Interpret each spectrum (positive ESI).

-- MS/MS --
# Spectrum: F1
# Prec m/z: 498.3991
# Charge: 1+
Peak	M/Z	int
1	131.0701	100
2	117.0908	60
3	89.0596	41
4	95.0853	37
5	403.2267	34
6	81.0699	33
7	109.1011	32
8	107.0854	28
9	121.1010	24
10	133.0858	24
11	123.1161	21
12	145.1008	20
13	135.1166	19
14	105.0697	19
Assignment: Ion C25H56NO8+, likely [M+NH4]+ of C25H52O8; structure open. A better scan would help confirm this. Retention time: 10.5 min.
Possible structures for C25H52O8 [M+NH4]+ (probability): CCCCCCCCCCCOCCOCCOCCOCCOCCOCCOCCO: 34%; none of these: 66%
Peak assignments: 135.1166 C10H15+; 131.0701 C6H11O3+; 123.1161 C9H15+; 117.0908 C6H13O2+; 109.1011 C8H13+; 107.0854 C8H11+; 105.0697 C8H9+; 95.0853 C7H11+; 89.0596 C4H9O2+; 81.0699 C6H9+

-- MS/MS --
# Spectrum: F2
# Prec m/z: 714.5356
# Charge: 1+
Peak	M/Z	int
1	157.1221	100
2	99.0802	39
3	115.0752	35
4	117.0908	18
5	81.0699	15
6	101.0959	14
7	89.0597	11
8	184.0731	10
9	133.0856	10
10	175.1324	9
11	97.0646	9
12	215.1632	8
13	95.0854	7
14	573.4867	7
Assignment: Best ion formula, uncertain: C36H76NO12+. Retention time: 10.7 min.
Possible structures for C36H72O12 [M+NH4]+ (probability): C=CCOCC(C)OCC(C)OCC(C)OCC(C)OCC(C)OCC(C)OCC(C)OCC(C)OCC(C)OCC(C)OCC(C)O (in silico): 17%; none of these: 83%
Peak assignments: 215.1632 C12H23O3+; 175.1324 C9H19O3+; 157.1221 C9H17O2+; 117.0908 C6H13O2+; 115.0752 C6H11O2+; 101.0959 C6H13O+; 99.0802 C6H11O+; 97.0646 C6H9O+; 95.0854 C7H11+; 89.0597 C4H9O2+; 81.0699 C6H9+

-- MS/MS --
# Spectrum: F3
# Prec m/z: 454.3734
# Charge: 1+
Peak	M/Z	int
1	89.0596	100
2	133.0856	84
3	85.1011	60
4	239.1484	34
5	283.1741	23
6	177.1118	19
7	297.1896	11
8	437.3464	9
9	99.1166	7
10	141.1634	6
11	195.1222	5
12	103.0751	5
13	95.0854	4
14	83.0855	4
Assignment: Ion C23H52NO7+, likely [M+NH4]+ of C23H48O7; structure open. Retention time: 10.6 min.
Possible structures for C23H48O7 [M+NH4]+ (probability): CCCCCCCCCCCOCCOCCOCCOCCOCCOCCO: 10%; CCCCCCCCCCOCC(C)OCCOCCOCCOCCOCCO (in silico): 10%; none of these: 80%
Peak assignments: 437.3464 C23H49O7+ (NH3 lost); 297.1896 C13H29O7+; 283.1741 C12H27O7+; 239.1484 C10H23O6+; 195.1222 C8H19O5+; 177.1118 C8H17O4+; 141.1634 C10H21+; 103.0751 C5H11O2+; 99.1166 C7H15+; 95.0854 C7H11+; 89.0596 C4H9O2+; 85.1011 C6H13+; 83.0855 C6H11+

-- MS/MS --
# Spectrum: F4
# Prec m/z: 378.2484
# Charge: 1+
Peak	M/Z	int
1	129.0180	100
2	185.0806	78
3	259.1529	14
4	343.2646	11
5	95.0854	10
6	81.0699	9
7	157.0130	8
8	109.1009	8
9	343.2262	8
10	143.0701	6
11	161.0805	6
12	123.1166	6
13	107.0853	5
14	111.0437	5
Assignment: Tentatively Tributyl citrate, CCCCOC(=O)CC(O)(CC(=O)OCCCC)C(=O)OCCCC (C18H32O7, [M+NH4]+). Class: Carboxylic acids and derivatives. A better scan would help confirm this. Retention time: 10.5 min.
Possible structures for C18H32O7 [M+NH4]+ (probability): Tributyl citrate, CCCCOC(=O)CC(O)(CC(=O)OCCCC)C(=O)OCCCC: 55%; tris(2-methylpropyl) 2-hydroxypropane-1,2,3-tricarboxylate, CC(C)COC(=O)CC(O)(CC(=O)OCC(C)C)C(=O)OCC(C)C: 9%; CCCCOC(=O)CC(O)(CC(=O)OCC(C)C)C(=O)OCC(C)C: 3%; none of these: 33%
Peak assignments: 259.1529 C13H23O5+; 185.0806 C9H13O4+; 161.0805 C7H13O4+; 157.0130 C6H5O5+; 143.0701 C7H11O3+; 129.0180 C5H5O4+; 123.1166 C9H15+; 111.0437 C6H7O2+; 109.1009 C8H13+; 107.0853 C8H11+; 95.0854 C7H11+; 81.0699 C6H9+

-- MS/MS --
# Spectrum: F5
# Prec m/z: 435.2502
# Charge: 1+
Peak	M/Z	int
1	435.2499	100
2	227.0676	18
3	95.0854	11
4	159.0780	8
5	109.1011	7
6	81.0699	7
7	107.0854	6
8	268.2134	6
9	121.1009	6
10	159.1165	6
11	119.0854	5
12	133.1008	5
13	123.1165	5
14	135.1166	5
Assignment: Best ion formula, uncertain: C26H36NaO4+. Another ion of the same compound would help confirm this. Retention time: 10.6 min.
Peak assignments: 435.2499 C26H36NaO4+ precursor; 227.0676 C12H12NaO3+; 159.1165 C12H15+; 159.0780 C9H12NaO+; 135.1166 C10H15+; 123.1165 C9H15+; 119.0854 C9H11+; 109.1011 C8H13+; 107.0854 C8H11+; 95.0854 C7H11+; 81.0699 C6H9+

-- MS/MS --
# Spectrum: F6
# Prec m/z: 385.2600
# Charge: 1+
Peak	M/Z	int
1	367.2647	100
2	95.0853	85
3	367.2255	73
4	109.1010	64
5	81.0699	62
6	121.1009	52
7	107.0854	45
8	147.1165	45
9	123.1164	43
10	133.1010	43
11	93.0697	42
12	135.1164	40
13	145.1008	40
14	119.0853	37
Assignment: By mass alone: 147.1165 C11H15+, 135.1164 C10H15+, 123.1164 C9H15+, 119.0853 C9H11+, 109.1010 C8H13+, 107.0854 C8H11+, 95.0853 C7H11+, 93.0697 C7H9+, 81.0699 C6H9+. Retention time: 10.6 min.

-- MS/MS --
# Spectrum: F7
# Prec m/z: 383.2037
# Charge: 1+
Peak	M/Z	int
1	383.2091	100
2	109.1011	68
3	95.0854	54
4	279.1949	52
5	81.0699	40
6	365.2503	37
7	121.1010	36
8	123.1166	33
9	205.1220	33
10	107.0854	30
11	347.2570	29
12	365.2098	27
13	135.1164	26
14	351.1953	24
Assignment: By mass alone: 135.1164 C10H15+, 123.1166 C9H15+, 109.1011 C8H13+, 107.0854 C8H11+, 95.0854 C7H11+, 81.0699 C6H9+. Candidate ion formulas, none certain: C18H32NaO7+ (81% of fragment height). Retention time: 10.5 min.

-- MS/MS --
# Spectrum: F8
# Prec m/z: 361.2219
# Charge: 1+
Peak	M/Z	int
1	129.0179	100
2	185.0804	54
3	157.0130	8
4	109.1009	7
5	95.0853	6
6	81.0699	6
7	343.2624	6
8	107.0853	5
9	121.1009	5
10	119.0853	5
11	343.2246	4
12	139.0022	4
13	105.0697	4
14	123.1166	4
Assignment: Likely Tributyl citrate, CCCCOC(=O)CC(O)(CC(=O)OCCCC)C(=O)OCCCC or a close isomer (C18H32O7, [M+H]+). Class: Carboxylic acids and derivatives. Retention time: 10.5 min.
Possible structures for C18H32O7 [M+H]+ (probability): Tributyl citrate, CCCCOC(=O)CC(O)(CC(=O)OCCCC)C(=O)OCCCC: 44%; tris(2-methylpropyl) 2-hydroxypropane-1,2,3-tricarboxylate, CC(C)COC(=O)CC(O)(CC(=O)OCC(C)C)C(=O)OCC(C)C: 11%; 5-hexoxy-3-hexoxycarbonyl-3-hydroxy-5-oxopentanoic acid, CCCCCCOC(=O)CC(O)(CC(=O)O)C(=O)OCCCCCC: 7%; CCCCCCOC(=O)CC(O)(CC(=O)OCCCCCC)C(=O)O: 6%; tributyl 1-hydroxypropane-1,2,3-tricarboxylate, CCCCOC(=O)CC(C(=O)OCCCC)C(O)C(=O)OCCCC: 5%; none of these: 27%
Peak assignments: 185.0804 C9H13O4+; 157.0130 C6H5O5+; 129.0179 C5H5O4+; 119.0853 C9H11+; 109.1009 C8H13+; 107.0853 C8H11+; 95.0853 C7H11+; 81.0699 C6H9+

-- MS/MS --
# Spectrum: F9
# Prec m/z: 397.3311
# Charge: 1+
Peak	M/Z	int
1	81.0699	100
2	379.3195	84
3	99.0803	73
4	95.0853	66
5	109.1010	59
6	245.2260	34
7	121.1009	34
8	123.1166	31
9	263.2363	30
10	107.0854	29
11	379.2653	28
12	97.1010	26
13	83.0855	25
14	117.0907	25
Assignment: Probably MG 21:2, C24H44O4, as [M+H]+. Retention time: 10.6 min.
Peak assignments: 379.3195 C24H43O3+ (H2O lost); 263.2363 C18H31O+; 123.1166 C9H15+; 117.0907 C6H13O2+; 109.1010 C8H13+; 107.0854 C8H11+; 99.0803 C6H11O+; 97.1010 C7H13+; 95.0853 C7H11+; 83.0855 C6H11+; 81.0699 C6H9+

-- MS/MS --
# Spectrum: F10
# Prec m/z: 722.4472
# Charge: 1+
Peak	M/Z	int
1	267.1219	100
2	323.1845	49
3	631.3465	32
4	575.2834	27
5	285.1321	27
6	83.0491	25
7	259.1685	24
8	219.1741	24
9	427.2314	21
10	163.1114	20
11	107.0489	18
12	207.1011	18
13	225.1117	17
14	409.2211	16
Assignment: Best ion formula, uncertain: C39H64NO11+. Another ion of the same compound would help confirm this. Retention time: 10.5 min.
Peak assignments: 427.2314 C22H35O8+; 409.2211 C22H33O7+; 323.1845 C18H27O5+; 285.1321 C14H21O6+; 267.1219 C14H19O5+; 259.1685 C17H23O2+; 225.1117 C12H17O4+; 219.1741 C15H23O+; 207.1011 C12H15O3+; 163.1114 C11H15O+; 107.0489 C7H7O+; 83.0491 C5H7O+

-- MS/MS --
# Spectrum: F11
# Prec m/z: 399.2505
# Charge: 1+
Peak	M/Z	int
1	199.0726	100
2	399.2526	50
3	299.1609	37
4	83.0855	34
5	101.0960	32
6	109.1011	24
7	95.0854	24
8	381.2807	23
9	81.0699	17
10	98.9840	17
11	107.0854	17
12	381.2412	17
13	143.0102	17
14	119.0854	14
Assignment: Candidate ion formulas, none certain: C18H40O7P+ (90% of fragment height). The first would be C18H39O7P as [M+H]+. If C18H40O7P+: fragments: 299.1609 C12H28O6P+, 199.0726 C6H16O5P+, 143.0102 C2H8O5P+, 119.0854 C9H11+, 109.1011 C8H13+, 107.0854 C8H11+, 101.0960 C6H13O+, 98.9840 H4O4P+, 95.0854 C7H11+, 83.0855 C6H11+, 81.0699 C6H9+. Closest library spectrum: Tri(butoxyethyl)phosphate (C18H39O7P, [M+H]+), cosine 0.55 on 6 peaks; too weak to name it. Retention time: 10.5 min.

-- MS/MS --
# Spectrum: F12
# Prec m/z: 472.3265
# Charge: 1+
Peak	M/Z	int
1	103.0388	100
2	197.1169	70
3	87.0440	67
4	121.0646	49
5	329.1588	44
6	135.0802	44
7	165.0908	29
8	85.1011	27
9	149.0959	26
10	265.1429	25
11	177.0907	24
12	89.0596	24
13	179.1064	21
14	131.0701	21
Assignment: Tentatively CCCCCCCCCc1ccc(OCCOCCOCCOCCOCC(=O)O)cc1 or a related isomer (C25H42O7, [M+NH4]+). Retention time: 10.6 min.
Possible structures for C25H42O7 [M+NH4]+ (probability): CCCCCCCCCc1ccc(OCCOCCOCCOCCOCC(=O)O)cc1: 21%; CCC(C)CCC(CC)c1ccc(OCCOCCOCCOCCOCC(=O)O)cc1: 9%; CCCCCCC(C)(C)c1ccc(OCCOCCOCCOCCOCC(=O)O)cc1 (in silico): 5%; none of these: 65%
Peak assignments: 329.1588 C16H25O7+; 197.1169 C11H17O3+; 179.1064 C11H15O2+; 177.0907 C11H13O2+; 165.0908 C10H13O2+; 149.0959 C10H13O+; 135.0802 C9H11O+; 131.0701 C6H11O3+; 121.0646 C8H9O+; 103.0388 C4H7O3+; 87.0440 C4H7O2+; 85.1011 C6H13+

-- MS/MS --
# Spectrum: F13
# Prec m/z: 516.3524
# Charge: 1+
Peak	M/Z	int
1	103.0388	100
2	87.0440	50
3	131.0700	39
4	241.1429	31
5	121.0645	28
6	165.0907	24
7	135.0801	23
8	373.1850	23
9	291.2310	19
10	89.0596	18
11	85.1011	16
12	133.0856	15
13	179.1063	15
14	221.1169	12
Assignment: Tentatively CCCCCCCCCc1ccc(OCCOCCOCCOCCOCCOCC(=O)O)cc1 or a related isomer (C27H46O8, [M+NH4]+). Retention time: 10.6 min.
Possible structures for C27H46O8 [M+NH4]+ (probability): CCCCCCCCCc1ccc(OCCOCCOCCOCCOCCOCC(=O)O)cc1: 42%; CCC(C)CCC(CC)c1ccc(OCCOCCOCCOCCOCCOCC(=O)O)cc1: 8%; none of these: 50%
Peak assignments: 373.1850 C18H29O8+; 291.2310 C19H31O2+; 241.1429 C13H21O4+; 221.1169 C13H17O3+; 179.1063 C11H15O2+; 165.0907 C10H13O2+; 135.0801 C9H11O+; 131.0700 C6H11O3+; 121.0645 C8H9O+; 103.0388 C4H7O3+; 87.0440 C4H7O2+; 85.1011 C6H13+

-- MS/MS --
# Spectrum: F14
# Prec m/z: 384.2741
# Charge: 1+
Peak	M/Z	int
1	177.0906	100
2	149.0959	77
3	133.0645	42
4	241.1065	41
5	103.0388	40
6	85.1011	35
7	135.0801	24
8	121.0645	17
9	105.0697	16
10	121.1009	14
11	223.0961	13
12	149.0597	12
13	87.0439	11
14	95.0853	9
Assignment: Ion C21H38NO5+, likely [M+NH4]+ of C21H34O5; structure open. Retention time: 10.6 min.
Peak assignments: 241.1065 C12H17O5+; 177.0906 C11H13O2+; 149.0959 C10H13O+; 149.0597 C9H9O2+; 135.0801 C9H11O+; 133.0645 C9H9O+; 121.0645 C8H9O+; 105.0697 C8H9+; 103.0388 C4H7O3+; 95.0853 C7H11+; 87.0439 C4H7O2+; 85.1011 C6H13+

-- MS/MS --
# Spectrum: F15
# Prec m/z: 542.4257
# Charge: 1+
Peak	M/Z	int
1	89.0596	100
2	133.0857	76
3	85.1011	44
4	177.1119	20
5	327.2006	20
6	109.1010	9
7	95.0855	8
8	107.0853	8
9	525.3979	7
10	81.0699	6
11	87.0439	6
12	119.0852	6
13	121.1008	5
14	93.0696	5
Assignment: Tentatively CCCCCCCCCCCOCCOCCOCCOCCOCCOCCOCCOCCO or a related isomer (C27H56O9, [M+NH4]+). Retention time: 10.6 min.
Possible structures for C27H56O9 [M+NH4]+ (probability): CCCCCCCCCCCOCCOCCOCCOCCOCCOCCOCCOCCO: 50%; none of these: 50%
Peak assignments: 525.3979 C27H57O9+ (NH3 lost); 327.2006 C14H31O8+; 177.1119 C8H17O4+; 119.0852 C9H11+; 109.1010 C8H13+; 107.0853 C8H11+; 95.0855 C7H11+; 93.0696 C7H9+; 89.0596 C4H9O2+; 87.0439 C4H7O2+; 85.1011 C6H13+; 81.0699 C6H9+
